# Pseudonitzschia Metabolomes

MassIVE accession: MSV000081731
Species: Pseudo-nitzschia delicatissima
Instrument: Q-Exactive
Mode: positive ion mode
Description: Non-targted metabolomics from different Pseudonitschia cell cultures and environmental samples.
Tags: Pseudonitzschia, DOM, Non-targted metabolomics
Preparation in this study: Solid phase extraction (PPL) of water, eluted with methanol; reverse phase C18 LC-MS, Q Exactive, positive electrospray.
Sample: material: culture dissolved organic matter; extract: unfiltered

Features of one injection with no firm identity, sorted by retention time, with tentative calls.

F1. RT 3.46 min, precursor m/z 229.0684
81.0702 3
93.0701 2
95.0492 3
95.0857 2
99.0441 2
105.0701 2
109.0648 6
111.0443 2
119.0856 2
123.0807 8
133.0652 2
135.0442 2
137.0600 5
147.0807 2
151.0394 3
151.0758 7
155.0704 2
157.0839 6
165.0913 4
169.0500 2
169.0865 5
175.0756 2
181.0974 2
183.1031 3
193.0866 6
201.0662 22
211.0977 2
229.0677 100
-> Best ion formula, uncertain: C8H14NaO6+. This spectrum alone may not be enough to confirm it.

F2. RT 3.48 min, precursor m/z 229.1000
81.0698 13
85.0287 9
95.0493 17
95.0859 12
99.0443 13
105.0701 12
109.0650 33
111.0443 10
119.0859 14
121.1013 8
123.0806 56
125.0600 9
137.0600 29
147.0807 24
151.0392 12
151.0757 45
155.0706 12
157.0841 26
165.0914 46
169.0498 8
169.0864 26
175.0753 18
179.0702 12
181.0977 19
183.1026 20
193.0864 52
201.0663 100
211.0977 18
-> Precursor loses CH4S to 181.0977. Small ions: 165.0914 C10H13O2+, 151.0757 C9H11O2+, 137.0600 C8H9O2+, 125.0600 C7H9O2+, 123.0806 C8H11O+, 121.1013 C9H13+, 119.0859 C9H11+, 111.0443 C6H7O2+, 109.0650 C7H9O+, 105.0701 C8H9+, 99.0443 C5H7O2+, 95.0859 C7H11+, 95.0493 C6H7O+, 85.0287 C4H5O2+, 81.0698 C6H9+. Formula: undetermined. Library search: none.

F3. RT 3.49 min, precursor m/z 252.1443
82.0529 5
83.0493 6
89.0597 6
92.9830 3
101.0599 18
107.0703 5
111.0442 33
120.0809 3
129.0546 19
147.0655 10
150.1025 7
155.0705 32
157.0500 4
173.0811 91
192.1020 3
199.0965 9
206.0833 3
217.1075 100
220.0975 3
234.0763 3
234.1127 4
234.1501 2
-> Tentatively 6-[2-(2-hydroxyethoxy)ethoxy]-6-oxohexanoic acid, O=C(O)CCCCC(=O)OCCOCCO (C10H18O6, [M+NH4]+).
Ranked candidates for C10H18O6 [M+NH4]+: 6-[2-(2-hydroxyethoxy)ethoxy]-6-oxohexanoic acid, O=C(O)CCCCC(=O)OCCOCCO 0.64; bis(2-hydroxyethyl) hexanedioate, O=C(CCCCC(=O)OCCO)OCCO 0.15; not listed 0.21
Assigned peaks: 217.1075 = C10H17O5+; 199.0965 = C10H15O4+; 173.0811 = C8H13O4+; 157.0500 = C7H9O4+; 155.0705 = C8H11O3+; 147.0655 = C6H11O4+; 129.0546 = C6H9O3+; 111.0442 = C6H7O2+; 107.0703 = C4H11O3+; 101.0599 = C5H9O2+; 89.0597 = C4H9O2+; 83.0493 = C5H7O+

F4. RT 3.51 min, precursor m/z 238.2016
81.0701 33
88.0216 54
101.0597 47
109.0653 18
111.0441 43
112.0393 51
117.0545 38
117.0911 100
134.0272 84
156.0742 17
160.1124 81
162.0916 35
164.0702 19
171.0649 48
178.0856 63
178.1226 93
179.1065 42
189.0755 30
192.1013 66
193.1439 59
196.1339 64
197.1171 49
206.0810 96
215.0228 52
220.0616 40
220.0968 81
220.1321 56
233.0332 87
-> Best ion formula, uncertain: C11H28NO4+. A better scan would help confirm this.

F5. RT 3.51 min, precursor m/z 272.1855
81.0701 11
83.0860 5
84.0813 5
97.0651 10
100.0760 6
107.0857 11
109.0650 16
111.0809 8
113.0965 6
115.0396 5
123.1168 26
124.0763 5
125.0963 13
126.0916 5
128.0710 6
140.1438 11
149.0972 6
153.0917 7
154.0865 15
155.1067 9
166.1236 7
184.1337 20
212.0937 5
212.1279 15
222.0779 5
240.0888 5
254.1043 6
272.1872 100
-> Precursor loses C5H8O4 to 140.1438. Tentative formulas, best first: C14H26NO4+ (88% of fragment height). If right, neutral C14H25NO4, [M+H]+. If C14H26NO4+: main product ions: 212.1279 C11H18NO3+, 184.1337 C10H18NO2+, 166.1236 C10H16NO+, 155.1067 C9H15O2+, 154.0865 C8H12NO2+, 153.0917 C9H13O2+, 149.0972 C10H13O+, 140.1438 C9H18N+, 128.0710 C6H10NO2+, 126.0916 C7H12NO+, 125.0963 C8H13O+, 124.0763 C7H10NO+, 123.1168 C9H15+, 115.0396 C5H7O3+, 113.0965 C7H13O+, 111.0809 C7H11O+, 109.0650 C7H9O+, 107.0857 C8H11+, 100.0760 C5H10NO+, 97.0651 C6H9O+, 84.0813 C5H10N+, 83.0860 C6H11+, 81.0701 C6H9+. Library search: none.

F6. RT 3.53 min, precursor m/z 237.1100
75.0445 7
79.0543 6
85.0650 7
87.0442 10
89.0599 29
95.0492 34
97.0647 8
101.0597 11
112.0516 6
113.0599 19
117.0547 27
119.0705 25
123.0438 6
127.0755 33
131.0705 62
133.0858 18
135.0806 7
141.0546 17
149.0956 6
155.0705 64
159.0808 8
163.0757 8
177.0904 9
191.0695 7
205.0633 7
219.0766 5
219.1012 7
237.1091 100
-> Ion C11H18NaO4+, likely [M+Na]+ of C11H18O4; structure open.
Assigned peaks: 237.1091 = C11H18NaO4+ precursor; 177.0904 = C11H13O2+; 163.0757 = C10H11O2+; 159.0808 = C11H11O+; 155.0705 = C8H11O3+; 149.0956 = C10H13O+; 141.0546 = C7H9O3+; 135.0806 = C9H11O+; 133.0858 = C6H13O3+; 131.0705 = C6H11O3+; 127.0755 = C7H11O2+; 123.0438 = C7H7O2+; 119.0705 = C5H11O3+; 117.0547 = C5H9O3+; 113.0599 = C6H9O2+; 101.0597 = C5H9O2+; 97.0647 = C6H9O+; 95.0492 = C6H7O+; 89.0599 = C4H9O2+; 87.0442 = C4H7O2+; 85.0650 = C5H9O+; 79.0543 = C6H7+; 75.0445 = C3H7O2+

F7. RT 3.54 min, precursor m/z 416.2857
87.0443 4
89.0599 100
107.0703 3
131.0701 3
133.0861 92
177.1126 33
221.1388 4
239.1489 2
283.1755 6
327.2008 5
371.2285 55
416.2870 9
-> Ion C18H42NO9+, likely [M+NH4]+ of C18H38O9; structure open. Class: Organooxygen compounds.
Ranked candidates for C18H38O9 [M+NH4]+: 3,6,9,12,15,18,21,24-octaoxahexacosan-1-ol, CCOCCOCCOCCOCCOCCOCCOCCOCCO 0.41; not listed 0.59
Assigned peaks: 416.2870 = C18H42NO9+ precursor; 371.2285 = C16H35O9+; 327.2008 = C14H31O8+; 283.1755 = C12H27O7+; 221.1388 = C10H21O5+; 177.1126 = C8H17O4+; 133.0861 = C6H13O3+; 89.0599 = C4H9O2+; 87.0443 = C4H7O2+

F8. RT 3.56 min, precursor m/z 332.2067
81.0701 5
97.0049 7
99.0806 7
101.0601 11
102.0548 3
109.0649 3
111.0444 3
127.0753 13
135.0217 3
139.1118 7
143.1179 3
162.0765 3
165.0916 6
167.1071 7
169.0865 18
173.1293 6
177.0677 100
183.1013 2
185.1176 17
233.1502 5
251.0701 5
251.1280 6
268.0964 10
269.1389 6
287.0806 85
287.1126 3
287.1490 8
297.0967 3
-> Best ion formula, uncertain: C16H30NO6+. A better scan would help confirm this. Some main peaks are unassigned, so the spectrum may be mixed.

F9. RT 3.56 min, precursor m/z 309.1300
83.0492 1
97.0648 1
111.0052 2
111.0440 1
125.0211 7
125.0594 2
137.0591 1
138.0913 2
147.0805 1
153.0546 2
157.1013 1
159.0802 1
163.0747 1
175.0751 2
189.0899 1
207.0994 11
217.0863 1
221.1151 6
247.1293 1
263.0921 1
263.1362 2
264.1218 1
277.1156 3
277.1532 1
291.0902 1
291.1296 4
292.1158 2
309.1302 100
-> Small ions: 159.0802 C11H11O+, 157.1013 C12H13+, 153.0546 C8H9O3+, 125.0594 C7H9O2+, 111.0440 C6H7O2+, 97.0648 C6H9O+, 83.0492 C5H7O+. Formula: undetermined. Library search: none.

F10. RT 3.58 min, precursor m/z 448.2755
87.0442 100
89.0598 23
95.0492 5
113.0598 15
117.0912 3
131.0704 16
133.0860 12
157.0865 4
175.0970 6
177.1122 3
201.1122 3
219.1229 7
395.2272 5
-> Best ion formula, uncertain: C18H42NO11+.
Assigned peaks: 395.2272 = C18H35O9+; 219.1229 = C10H19O5+; 175.0970 = C8H15O4+; 133.0860 = C6H13O3+; 131.0704 = C6H11O3+; 113.0598 = C6H9O2+; 95.0492 = C6H7O+; 89.0598 = C4H9O2+; 87.0442 = C4H7O2+

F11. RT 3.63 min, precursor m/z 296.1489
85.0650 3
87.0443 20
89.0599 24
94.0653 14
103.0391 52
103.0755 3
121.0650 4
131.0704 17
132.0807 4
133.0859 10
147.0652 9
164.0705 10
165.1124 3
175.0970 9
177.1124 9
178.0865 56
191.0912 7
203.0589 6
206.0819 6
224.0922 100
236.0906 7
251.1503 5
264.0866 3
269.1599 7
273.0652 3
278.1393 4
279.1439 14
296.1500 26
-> Composition C15H22NO5+; not identified further. A better scan would help confirm this.
Assigned peaks: 296.1500 = C15H22NO5+ precursor; 278.1393 = C15H20NO4+; 224.0922 = C11H14NO4+; 206.0819 = C11H12NO3+; 191.0912 = C8H15O5+; 178.0865 = C10H12NO2+; 177.1124 = C8H17O4+; 175.0970 = C8H15O4+; 164.0705 = C9H10NO2+; 147.0652 = C6H11O4+; 133.0859 = C6H13O3+; 131.0704 = C6H11O3+; 103.0391 = C4H7O3+; 94.0653 = C6H8N+; 89.0599 = C4H9O2+; 87.0443 = C4H7O2+

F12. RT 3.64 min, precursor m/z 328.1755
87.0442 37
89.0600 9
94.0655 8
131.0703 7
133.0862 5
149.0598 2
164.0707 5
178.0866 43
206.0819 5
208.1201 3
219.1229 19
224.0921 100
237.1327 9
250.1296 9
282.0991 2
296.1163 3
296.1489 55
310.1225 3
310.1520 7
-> Best ion formula, uncertain: C16H26NO6+.
Assigned peaks: 296.1489 = C15H22NO5+; 250.1296 = C10H20NO6+; 237.1327 = C10H21O6+; 224.0921 = C11H14NO4+; 219.1229 = C10H19O5+; 178.0866 = C10H12NO2+; 164.0707 = C9H10NO2+; 133.0862 = C6H13O3+; 131.0703 = C6H11O3+; 94.0655 = C6H8N+; 89.0600 = C4H9O2+; 87.0442 = C4H7O2+

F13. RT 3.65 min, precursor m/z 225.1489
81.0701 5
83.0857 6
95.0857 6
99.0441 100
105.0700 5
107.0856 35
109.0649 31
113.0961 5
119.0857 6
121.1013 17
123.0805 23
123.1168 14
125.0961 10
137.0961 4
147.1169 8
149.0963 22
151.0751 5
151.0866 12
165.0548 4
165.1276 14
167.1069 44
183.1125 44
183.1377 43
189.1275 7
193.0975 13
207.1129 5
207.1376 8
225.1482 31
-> Ion C13H21O3+, likely [M+H]+ of C13H20O3; structure open.
Assigned peaks: 225.1482 = C13H21O3+ precursor; 207.1376 = C13H19O2+; 189.1275 = C13H17O+; 183.1377 = C11H19O2+; 167.1069 = C10H15O2+; 165.1276 = C11H17O+; 151.0751 = C9H11O2+; 149.0963 = C10H13O+; 147.1169 = C11H15+; 137.0961 = C9H13O+; 125.0961 = C8H13O+; 123.1168 = C9H15+; 123.0805 = C8H11O+; 121.1013 = C9H13+; 119.0857 = C9H11+; 113.0961 = C7H13O+; 109.0649 = C7H9O+; 107.0856 = C8H11+; 105.0700 = C8H9+; 99.0441 = C5H7O2+; 95.0857 = C7H11+; 83.0857 = C6H11+; 81.0701 = C6H9+

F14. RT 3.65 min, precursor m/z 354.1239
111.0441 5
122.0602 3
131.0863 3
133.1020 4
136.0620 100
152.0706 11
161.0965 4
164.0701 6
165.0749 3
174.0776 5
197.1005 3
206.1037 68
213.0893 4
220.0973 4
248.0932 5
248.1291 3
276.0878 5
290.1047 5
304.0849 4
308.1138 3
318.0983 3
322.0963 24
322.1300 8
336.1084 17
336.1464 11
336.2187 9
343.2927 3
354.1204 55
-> Small ions: 174.0776 C8H8N5+, 152.0706 C8H10NO2+, 136.0620 C5H6N5+. Formula: undetermined. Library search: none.

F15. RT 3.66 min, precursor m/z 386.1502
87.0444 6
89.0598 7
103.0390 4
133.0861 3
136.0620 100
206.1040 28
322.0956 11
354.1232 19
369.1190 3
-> Precursor loses CH4O to 354.1232. Small ions: 136.0620 C5H6N5+, 89.0598 C4H9O2+, 87.0444 C4H7O2+. Formula: undetermined. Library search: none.

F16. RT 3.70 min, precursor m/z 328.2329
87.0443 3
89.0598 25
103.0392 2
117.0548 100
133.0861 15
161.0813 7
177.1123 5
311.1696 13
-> Best ion formula, uncertain: C14H34NO7+.
Assigned peaks: 177.1123 = C8H17O4+; 161.0813 = C7H13O4+; 133.0861 = C6H13O3+; 117.0548 = C5H9O3+; 89.0598 = C4H9O2+

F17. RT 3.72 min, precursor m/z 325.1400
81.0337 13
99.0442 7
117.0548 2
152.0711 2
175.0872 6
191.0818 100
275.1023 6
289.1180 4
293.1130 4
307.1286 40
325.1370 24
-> [M+H]+ of C15H20N2O6, probably Quinoxalinedione + 2Methyl +, Cc1cc2[nH]c(=O)c(=O)n(CC(O)C(O)C(O)CO)c2cc1C. Class: Diazanaphthalenes.
Ranked candidates for C15H20N2O6 [M+H]+: Quinoxalinedione + 2Methyl +, Cc1cc2[nH]c(=O)c(=O)n(CC(O)C(O)C(O)CO)c2cc1C 0.83; not listed 0.17
Assigned peaks: 325.1370 = C15H21N2O6+ precursor; 307.1286 = C15H19N2O5+; 275.1023 = C14H15N2O4+; 191.0818 = C10H11N2O2+; 175.0872 = C10H11N2O+; 99.0442 = C5H7O2+; 81.0337 = C5H5O+

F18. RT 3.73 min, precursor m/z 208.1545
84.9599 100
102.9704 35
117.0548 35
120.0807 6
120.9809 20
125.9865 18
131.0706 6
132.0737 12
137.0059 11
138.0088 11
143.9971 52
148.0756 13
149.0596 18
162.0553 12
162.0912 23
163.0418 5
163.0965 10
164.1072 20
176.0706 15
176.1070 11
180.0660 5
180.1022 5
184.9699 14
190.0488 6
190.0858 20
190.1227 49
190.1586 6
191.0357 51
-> Best ion formula, uncertain: C9H22NO4+. This spectrum alone may not be enough to confirm it. Some main peaks are unassigned, so the spectrum may be mixed.

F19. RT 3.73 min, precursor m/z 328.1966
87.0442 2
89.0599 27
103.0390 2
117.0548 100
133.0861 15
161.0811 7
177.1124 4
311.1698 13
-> [M+NH4]+ of C13H26O8, probably COC(=O)COCCOCCOCCOCCOCCO. Class: Carboxylic acids and derivatives.
Ranked candidates for C13H26O8 [M+NH4]+: COC(=O)COCCOCCOCCOCCOCCO 0.73; not listed 0.27
Assigned peaks: 311.1698 = C13H27O8+; 177.1124 = C8H17O4+; 161.0811 = C7H13O4+; 133.0861 = C6H13O3+; 117.0548 = C5H9O3+; 89.0599 = C4H9O2+
